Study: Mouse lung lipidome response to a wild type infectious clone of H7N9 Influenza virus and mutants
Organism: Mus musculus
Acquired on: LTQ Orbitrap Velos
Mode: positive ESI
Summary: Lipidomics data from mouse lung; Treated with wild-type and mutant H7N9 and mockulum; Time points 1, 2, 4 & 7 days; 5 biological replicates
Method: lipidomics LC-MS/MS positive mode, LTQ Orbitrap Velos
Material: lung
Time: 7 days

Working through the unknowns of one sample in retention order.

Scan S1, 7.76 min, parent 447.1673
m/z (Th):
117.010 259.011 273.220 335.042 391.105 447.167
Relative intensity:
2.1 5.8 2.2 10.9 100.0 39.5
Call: Candidate ion formulas, none certain: C20H33O7P2+ (100% of fragment height). Precursor loses C4H8 to 391.105.

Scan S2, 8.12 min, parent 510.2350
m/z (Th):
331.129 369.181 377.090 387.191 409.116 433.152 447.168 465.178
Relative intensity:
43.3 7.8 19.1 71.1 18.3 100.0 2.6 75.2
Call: Candidate ion formulas, none certain: C31H32N3O4+ (89% of fragment height). Precursor loses C2H7N to 465.178.

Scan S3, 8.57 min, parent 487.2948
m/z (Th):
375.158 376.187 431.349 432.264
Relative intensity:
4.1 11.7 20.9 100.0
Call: Ion formula C29H44O4P+; adduct and structure open. A better scan would help confirm this.

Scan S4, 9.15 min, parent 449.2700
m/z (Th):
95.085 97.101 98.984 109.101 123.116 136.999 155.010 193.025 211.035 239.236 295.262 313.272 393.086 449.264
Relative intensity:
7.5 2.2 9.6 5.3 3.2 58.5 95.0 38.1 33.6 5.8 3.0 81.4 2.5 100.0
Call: Candidate ion formulas, none certain: C20H42NaO9+ (95% of fragment height). Small ions: 109.101 C8H13+, 95.085 C7H11+.

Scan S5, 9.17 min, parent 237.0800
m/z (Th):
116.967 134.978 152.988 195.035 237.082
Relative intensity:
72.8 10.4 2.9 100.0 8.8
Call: Likely calcium adduct ion: CaC8H21O3S+. Estimated probability 0.93.

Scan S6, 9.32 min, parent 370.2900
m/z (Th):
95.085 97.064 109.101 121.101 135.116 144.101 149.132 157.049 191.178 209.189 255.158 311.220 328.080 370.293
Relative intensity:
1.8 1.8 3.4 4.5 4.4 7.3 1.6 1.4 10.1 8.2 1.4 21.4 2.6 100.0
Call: Small ions: 149.132 C11H17+, 135.116 C10H15+, 121.101 C9H13+, 109.101 C8H13+, 97.064 C6H9O+, 95.085 C7H11+.

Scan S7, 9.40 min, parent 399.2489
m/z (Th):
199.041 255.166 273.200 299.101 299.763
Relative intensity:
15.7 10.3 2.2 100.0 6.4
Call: Ion formula C18H40O7P+; adduct and structure open. A better scan would help confirm this. Some main peaks are unassigned, so the spectrum may be mixed.

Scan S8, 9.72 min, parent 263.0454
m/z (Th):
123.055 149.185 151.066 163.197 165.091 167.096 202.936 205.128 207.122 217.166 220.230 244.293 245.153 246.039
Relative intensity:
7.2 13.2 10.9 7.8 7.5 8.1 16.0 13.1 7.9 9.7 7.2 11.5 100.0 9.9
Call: Small ions: 123.055 C6H7N2O+.

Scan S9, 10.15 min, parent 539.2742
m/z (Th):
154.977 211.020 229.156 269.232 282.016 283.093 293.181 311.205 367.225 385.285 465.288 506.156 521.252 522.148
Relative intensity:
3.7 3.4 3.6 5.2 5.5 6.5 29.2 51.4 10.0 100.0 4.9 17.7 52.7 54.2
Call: Ion formula probably C28H44O8P+. This ion alone may not settle the call. Some main peaks are unassigned, so the spectrum may be mixed.

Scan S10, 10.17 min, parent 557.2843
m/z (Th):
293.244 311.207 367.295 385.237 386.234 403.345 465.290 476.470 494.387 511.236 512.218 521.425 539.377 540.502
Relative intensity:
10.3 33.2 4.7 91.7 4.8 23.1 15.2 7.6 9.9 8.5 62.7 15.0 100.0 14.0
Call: Ion formula probably C28H46O9P+. A better scan would help confirm this.

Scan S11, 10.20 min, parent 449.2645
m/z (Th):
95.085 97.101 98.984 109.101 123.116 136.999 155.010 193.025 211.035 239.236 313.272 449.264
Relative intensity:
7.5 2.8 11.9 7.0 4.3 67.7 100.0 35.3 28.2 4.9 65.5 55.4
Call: Candidate ion formulas, none certain: C22H42O7P+ (100% of fragment height). Small ions: 109.101 C8H13+, 95.085 C7H11+.

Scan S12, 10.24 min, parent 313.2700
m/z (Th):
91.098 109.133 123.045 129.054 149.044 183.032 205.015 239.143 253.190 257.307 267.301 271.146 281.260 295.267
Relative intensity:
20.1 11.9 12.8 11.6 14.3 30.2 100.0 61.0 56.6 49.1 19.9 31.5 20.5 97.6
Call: Ion formula C19H37O3+; adduct and structure open. A better scan would help confirm this. Some main peaks are unassigned, so the spectrum may be mixed.

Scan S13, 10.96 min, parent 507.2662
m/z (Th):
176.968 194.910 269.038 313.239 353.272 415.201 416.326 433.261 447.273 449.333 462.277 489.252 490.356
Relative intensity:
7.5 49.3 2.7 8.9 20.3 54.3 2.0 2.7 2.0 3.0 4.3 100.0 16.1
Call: Ion formula C22H45NaO9P+; adduct and structure open. A better scan would help confirm this.

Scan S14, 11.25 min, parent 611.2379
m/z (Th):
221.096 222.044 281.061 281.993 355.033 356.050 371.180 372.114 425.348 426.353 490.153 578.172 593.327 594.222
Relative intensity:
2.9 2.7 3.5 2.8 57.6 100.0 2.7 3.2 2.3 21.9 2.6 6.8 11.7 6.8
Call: Reads as siloxane background ion. A better scan would help confirm this. Estimated probability 0.93.

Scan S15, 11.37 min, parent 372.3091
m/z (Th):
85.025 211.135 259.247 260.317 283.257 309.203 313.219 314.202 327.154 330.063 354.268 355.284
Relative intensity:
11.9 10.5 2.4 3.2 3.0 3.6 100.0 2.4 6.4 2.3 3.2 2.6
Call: Ion formula probably C21H42NO4+. A better scan would help confirm this. Some main peaks are unassigned, so the spectrum may be mixed.

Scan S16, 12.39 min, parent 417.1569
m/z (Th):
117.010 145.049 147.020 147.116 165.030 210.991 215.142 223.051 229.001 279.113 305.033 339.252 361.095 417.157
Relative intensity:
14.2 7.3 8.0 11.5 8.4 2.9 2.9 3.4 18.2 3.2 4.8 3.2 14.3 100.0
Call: Ion C19H31O6P2+, likely [M+H]+ of C19H30O6P2; structure open. Estimated probability 0.79.
Ranked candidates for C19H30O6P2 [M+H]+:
CC(C)(C)c1ccc(OP2OCC3(COP(O)OC3)CO2)c(C(C)(C)C)c1, p=57%
not listed, p=43%

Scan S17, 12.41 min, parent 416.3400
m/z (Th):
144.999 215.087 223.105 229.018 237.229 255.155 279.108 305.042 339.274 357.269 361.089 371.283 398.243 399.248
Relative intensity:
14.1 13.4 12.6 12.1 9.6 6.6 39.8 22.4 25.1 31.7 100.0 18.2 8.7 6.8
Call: Precursor loses C2H7N to 371.283, C3H9N to 357.269.

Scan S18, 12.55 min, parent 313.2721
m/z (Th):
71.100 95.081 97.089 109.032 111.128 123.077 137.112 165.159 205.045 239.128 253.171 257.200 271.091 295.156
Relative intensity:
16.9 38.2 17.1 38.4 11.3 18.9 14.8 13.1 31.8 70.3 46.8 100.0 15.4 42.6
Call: Ion formula C19H37O3+; adduct and structure open. A better scan would help confirm this. Some main peaks are unassigned, so the spectrum may be mixed.

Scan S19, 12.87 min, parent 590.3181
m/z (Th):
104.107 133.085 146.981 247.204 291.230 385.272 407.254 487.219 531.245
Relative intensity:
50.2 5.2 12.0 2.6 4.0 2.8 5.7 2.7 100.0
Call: Probably LPC 22:6, C30H50NO7P, as [M+Na]+. Estimated probability 0.78.

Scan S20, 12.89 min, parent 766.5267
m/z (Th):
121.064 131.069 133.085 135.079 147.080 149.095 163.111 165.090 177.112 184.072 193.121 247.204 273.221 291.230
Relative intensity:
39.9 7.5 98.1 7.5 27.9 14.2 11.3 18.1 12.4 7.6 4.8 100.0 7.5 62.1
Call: Tentatively CCCCCCCCCc1ccc(OCCOCCOCCOCCOCCOCCOCCOCCOCCOCCOCCOCCO)cc1 or a related isomer (C39H72O13, [M+NH4]+). Likely class: Phenol ethers. Estimated probability 0.52.
Ranked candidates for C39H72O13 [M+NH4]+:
CCCCCCCCCc1ccc(OCCOCCOCCOCCOCCOCCOCCOCCOCCOCCOCCOCCO)cc1, p=28%
CCC(C)CCC(CC)c1ccc(OCCOCCOCCOCCOCCOCCOCCOCCOCCOCCOCCOCCO)cc1, p=4%
CCCCCCC(C)(C)c1ccc(OCCOCCOCCOCCOCCOCCOCCOCCOCCOCCOCCOCCO)cc1, p=3%
not listed, p=65%

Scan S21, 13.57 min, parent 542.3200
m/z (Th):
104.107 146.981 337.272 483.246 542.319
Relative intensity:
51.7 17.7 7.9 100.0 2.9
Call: Ion C26H50NNaO7P+, likely [M+Na]+ of C26H50NO7P; structure open. Likely class: Glycerophospholipids. Estimated probability 0.97.

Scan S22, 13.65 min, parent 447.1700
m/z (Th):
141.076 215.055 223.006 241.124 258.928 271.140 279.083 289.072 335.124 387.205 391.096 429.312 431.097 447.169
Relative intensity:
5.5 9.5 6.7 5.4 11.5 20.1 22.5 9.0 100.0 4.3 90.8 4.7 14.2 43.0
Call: Precursor loses C6H8O6 to 271.140. Small ions: 141.076 C5H9N4O+.

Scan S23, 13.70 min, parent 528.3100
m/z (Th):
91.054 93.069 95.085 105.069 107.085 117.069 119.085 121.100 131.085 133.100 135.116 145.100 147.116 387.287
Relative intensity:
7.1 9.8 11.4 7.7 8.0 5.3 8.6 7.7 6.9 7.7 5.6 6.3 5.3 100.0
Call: Candidate ion formulas, none certain: C31H46NO4S+ (93% of fragment height); C25H47NNaO9+ (100% of fragment height). Small ions: 133.100 C10H13+, 121.100 C9H13+, 119.085 C9H11+, 107.085 C8H11+, 105.069 C8H9+, 95.085 C7H11+, 93.069 C7H9+, 91.054 C7H7+.

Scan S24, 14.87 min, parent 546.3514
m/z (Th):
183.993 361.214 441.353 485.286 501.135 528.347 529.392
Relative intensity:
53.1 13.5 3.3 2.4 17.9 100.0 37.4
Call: Ion formula probably C28H53NO7P+. A better scan would help confirm this.

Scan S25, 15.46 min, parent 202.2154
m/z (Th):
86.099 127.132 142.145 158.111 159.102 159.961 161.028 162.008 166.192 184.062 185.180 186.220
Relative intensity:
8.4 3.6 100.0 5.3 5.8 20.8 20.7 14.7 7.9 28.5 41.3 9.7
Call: Ion formula probably C12H28NO+. Some main peaks are unassigned, so the spectrum may be mixed.

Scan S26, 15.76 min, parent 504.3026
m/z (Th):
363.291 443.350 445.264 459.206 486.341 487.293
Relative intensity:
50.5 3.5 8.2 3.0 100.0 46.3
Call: Ion formula C25H47NO7P+; adduct and structure open. A better scan would help confirm this. Some main peaks are unassigned, so the spectrum may be mixed.

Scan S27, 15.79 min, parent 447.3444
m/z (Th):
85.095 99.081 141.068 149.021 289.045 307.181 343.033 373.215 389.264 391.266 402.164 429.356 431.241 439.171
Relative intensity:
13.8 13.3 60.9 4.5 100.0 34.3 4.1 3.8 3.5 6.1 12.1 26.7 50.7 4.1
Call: Ion formula probably C28H47O4+. Some main peaks are unassigned, so the spectrum may be mixed.

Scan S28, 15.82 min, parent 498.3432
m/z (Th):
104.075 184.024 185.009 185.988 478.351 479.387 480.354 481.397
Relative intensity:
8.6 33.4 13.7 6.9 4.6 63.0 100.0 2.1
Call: Ion formula probably C24H51NO7P+. The selected precursor is its M+2 isotope peak.

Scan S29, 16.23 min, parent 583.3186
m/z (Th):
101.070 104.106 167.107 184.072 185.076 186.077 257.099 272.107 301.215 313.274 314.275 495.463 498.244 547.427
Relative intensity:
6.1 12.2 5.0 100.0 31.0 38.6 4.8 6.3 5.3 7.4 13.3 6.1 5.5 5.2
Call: Small ions: 167.107 C10H15O2+, 104.106 C5H14NO+, 101.070 C4H9N2O+.
